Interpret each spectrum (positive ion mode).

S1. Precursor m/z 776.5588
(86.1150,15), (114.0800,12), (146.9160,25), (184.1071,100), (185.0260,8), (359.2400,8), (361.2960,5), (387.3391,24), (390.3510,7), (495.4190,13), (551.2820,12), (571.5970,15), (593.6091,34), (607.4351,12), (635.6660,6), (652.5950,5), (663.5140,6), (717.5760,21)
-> Ion formula probably C45H79NO7P+. Some main peaks are unassigned, so the spectrum may be mixed. Retention time: 1598 s.

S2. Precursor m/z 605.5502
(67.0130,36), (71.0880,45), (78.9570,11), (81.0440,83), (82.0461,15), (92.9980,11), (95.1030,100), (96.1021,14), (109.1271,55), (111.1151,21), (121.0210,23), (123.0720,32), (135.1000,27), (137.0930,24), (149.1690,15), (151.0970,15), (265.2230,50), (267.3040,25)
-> Composition C39H73O4+; not identified further. This scan alone may not settle the call. Retention time: 1603 s.

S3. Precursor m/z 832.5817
(86.0790,13), (146.9220,19), (183.9870,25), (341.3210,6), (627.6030,11) = C41H80NaO2+, (649.5720,100) = C39H78NaO5+ (loss of C7H6NO3P), (773.5731,30)
-> Ion C46H84NNaO8P+, likely [M+Na]+ of C46H84NO8P; structure open. This scan alone may not settle the call. Confidence 0.89. Retention time: 1598 s.

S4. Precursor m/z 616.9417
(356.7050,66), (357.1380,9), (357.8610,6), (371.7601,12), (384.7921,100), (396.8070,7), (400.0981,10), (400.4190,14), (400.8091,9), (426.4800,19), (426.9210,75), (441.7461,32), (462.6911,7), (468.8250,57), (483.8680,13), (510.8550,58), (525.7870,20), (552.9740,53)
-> Likely inorganic or metal-containing ion. Confidence 0.65. Retention time: 1606 s.

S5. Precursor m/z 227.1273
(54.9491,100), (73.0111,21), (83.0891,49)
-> Composition C12H19O4+; not identified further. This scan alone may not settle the call. Some main peaks are unassigned, so the spectrum may be mixed. Retention time: 1599 s.

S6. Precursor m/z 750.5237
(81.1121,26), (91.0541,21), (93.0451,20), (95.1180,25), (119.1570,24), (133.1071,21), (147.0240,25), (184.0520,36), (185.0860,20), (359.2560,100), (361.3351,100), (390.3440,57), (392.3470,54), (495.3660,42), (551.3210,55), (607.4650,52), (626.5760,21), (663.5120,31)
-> Unknown. Retention time: 1598 s.

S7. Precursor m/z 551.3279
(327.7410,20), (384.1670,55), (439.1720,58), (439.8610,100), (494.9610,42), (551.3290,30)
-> Composition C34H48O4P+; not identified further. This scan alone may not settle the call. Some main peaks are unassigned, so the spectrum may be mixed. Retention time: 1599 s.

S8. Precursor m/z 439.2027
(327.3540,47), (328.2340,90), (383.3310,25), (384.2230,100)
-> Ion formula probably C26H32O4P+. This scan alone may not settle the call. Some main peaks are unassigned, so the spectrum may be mixed. Retention time: 1600 s.

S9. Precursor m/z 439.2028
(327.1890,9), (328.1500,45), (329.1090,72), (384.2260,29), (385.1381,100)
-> Composition C26H32O4P+; not identified further. This scan alone may not settle the call. Some main peaks are unassigned, so the spectrum may be mixed. Retention time: 1603 s.

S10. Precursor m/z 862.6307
(184.0491,100), (185.0150,17), (186.0680,4), (286.2350,30), (287.2201,39) = C16H31O4+, (287.7300,6), (504.3951,4), (847.3381,7)
-> Ion formula probably C50H89NO8P+. This scan alone may not settle the call. Confidence 0.80. Retention time: 1598 s.

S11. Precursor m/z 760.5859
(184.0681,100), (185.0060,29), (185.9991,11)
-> Composition C42H83NO8P+; not identified further. This scan alone may not settle the call. Some main peaks are unassigned, so the spectrum may be mixed. Retention time: 1606 s.

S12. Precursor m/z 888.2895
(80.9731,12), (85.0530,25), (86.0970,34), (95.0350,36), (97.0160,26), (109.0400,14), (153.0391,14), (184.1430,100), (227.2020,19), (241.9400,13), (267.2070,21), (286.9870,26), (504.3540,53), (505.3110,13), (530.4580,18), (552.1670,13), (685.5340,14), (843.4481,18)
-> No confident match or formula. Retention time: 1598 s.

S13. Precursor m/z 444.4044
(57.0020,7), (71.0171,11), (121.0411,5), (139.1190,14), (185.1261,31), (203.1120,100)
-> Ion formula probably C26H54NO4+. Some main peaks are unassigned, so the spectrum may be mixed. Retention time: 1604 s.

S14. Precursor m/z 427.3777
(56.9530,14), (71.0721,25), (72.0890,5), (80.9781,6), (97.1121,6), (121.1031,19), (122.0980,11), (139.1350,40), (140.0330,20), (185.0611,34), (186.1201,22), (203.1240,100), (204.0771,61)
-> Composition C26H51O4+; not identified further. This scan alone may not settle the call. Some main peaks are unassigned, so the spectrum may be mixed. Retention time: 1606 s.

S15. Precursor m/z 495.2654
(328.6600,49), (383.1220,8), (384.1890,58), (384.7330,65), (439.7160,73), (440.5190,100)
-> Composition C30H40O4P+; not identified further. This scan alone may not settle the call. Some main peaks are unassigned, so the spectrum may be mixed. Retention time: 1600 s.

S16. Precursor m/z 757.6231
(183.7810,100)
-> Ion formula probably C43H86N2O6P+. This ion alone may not settle the call. Some main peaks are unassigned, so the spectrum may be mixed. Retention time: 1600 s.

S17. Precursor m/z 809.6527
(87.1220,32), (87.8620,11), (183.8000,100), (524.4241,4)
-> Ion formula probably C47H90N2O6P+. This ion alone may not settle the call. Some main peaks are unassigned, so the spectrum may be mixed. Retention time: 1600 s.

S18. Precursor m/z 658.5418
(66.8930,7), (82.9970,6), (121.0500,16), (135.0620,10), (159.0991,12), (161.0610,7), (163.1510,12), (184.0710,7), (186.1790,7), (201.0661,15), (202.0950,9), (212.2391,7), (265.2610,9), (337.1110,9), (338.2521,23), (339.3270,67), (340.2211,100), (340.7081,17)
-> Ion formula probably C41H72NO5+. This scan alone may not settle the call. Retention time: 1603 s.

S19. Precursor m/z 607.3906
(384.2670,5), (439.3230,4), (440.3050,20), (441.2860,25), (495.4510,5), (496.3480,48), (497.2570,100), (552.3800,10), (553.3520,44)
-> Ion formula probably C38H56O4P+. This scan alone may not settle the call. Some main peaks are unassigned, so the spectrum may be mixed. Retention time: 1599 s.

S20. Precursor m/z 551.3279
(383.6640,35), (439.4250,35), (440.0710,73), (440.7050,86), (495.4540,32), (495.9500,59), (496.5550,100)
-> Composition C34H48O4P+; not identified further. This scan alone may not settle the call. Some main peaks are unassigned, so the spectrum may be mixed. Retention time: 1600 s.

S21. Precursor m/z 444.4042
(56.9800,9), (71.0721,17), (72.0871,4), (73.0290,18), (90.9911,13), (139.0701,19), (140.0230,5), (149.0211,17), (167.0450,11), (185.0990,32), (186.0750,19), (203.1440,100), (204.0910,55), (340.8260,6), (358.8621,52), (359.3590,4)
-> Composition C26H54NO4+; not identified further. This scan alone may not settle the call. Some main peaks are unassigned, so the spectrum may be mixed. Retention time: 1606 s.

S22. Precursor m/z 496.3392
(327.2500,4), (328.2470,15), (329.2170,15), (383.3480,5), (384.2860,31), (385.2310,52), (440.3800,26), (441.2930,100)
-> Composition C24H51NO7P+; not identified further. This scan alone may not settle the call. Some main peaks are unassigned, so the spectrum may be mixed. Retention time: 1601 s.

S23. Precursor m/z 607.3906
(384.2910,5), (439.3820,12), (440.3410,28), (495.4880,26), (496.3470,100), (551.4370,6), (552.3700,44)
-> Ion formula probably C38H56O4P+. This scan alone may not settle the call. Retention time: 1598 s.

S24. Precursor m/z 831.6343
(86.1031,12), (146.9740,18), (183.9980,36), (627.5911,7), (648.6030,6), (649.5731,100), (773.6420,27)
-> Composition C47H89N2NaO6P+; not identified further. This scan alone may not settle the call. Retention time: 1603 s.

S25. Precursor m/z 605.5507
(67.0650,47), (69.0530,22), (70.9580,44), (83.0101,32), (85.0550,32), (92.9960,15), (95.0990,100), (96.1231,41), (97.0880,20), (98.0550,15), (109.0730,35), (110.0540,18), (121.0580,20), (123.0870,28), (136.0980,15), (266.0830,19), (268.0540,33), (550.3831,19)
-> Composition C39H73O4+; not identified further. This scan alone may not settle the call. Some main peaks are unassigned, so the spectrum may be mixed. Retention time: 1604 s.

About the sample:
Source: Homo sapiens
Mass spectrometer: Orbitrap Eclipse
Study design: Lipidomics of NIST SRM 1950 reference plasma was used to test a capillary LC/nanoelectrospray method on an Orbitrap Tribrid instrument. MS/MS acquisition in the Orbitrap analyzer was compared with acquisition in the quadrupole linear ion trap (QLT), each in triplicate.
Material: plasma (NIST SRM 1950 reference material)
Method: MS/MS in quadrupole linear ion trap
Title: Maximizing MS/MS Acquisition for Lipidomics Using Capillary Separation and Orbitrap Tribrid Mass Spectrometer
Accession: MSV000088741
